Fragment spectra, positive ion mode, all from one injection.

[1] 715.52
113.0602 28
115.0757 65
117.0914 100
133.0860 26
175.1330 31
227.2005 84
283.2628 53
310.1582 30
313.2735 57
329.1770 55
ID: Fragments with one fitting formula: 117.0914 C6H13O2+, 115.0757 C6H11O2+, 113.0602 C6H9O2+. No confident formula. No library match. Eluted at 2036 s.

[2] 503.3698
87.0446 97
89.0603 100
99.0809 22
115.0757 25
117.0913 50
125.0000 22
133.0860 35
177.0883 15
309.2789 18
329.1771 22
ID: Fragments with one fitting formula: 117.0913 C6H13O2+, 115.0757 C6H11O2+, 99.0809 C6H11O+, 89.0603 C4H9O2+, 87.0446 C4H7O2+. No confident formula. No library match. Eluted at 2036 s.

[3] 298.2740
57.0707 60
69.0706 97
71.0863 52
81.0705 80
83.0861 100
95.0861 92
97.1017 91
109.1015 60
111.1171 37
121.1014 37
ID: Fragments with one fitting formula: 111.1171 C8H15+, 109.1015 C8H13+, 97.1017 C7H13+, 95.0861 C7H11+, 83.0861 C6H11+, 81.0705 C6H9+, 71.0863 C5H11+, 69.0706 C5H9+. No confident formula. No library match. Eluted at 2037 s.

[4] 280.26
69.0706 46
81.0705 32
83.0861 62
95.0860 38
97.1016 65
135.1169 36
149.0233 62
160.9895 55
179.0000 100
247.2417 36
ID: Fragments with one fitting formula: 69.0706 C5H9+. No confident formula. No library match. Eluted at 2037 s.

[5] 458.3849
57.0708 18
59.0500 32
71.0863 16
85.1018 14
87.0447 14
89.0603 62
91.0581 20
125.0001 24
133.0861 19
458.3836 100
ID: Fragments with one fitting formula: 89.0603 C4H9O2+, 87.0447 C4H7O2+, 85.1018 C6H13+, 71.0863 C5H11+, 59.0500 C3H7O+. No confident formula. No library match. Eluted at 2037 s.

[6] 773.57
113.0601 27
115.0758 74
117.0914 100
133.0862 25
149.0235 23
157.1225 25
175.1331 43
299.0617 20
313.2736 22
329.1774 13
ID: Fragments with one fitting formula: 117.0914 C6H13O2+, 115.0758 C6H11O2+, 113.0601 C6H9O2+. No confident formula. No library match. Eluted at 2037 s.

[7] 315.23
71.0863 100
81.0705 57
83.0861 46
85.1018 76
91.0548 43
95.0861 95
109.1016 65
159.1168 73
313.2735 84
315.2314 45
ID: Fragments with one fitting formula: 109.1016 C8H13+, 95.0861 C7H11+, 91.0548 C7H7+, 85.1018 C6H13+, 83.0861 C6H11+, 81.0705 C6H9+, 71.0863 C5H11+. No confident formula. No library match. Eluted at 2038 s.

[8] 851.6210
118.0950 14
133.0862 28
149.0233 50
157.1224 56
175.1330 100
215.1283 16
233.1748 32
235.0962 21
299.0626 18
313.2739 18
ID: No confident formula. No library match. Eluted at 2039 s.

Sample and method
Sample origin: Theonella swinhoei
MS platform: Q Exactive
Run details: material: whole sponge; strain: yellow chemotype
Dataset: Theonella swinhoei (yellow chemotype) and Entotheonella enriched cell fractions
Repository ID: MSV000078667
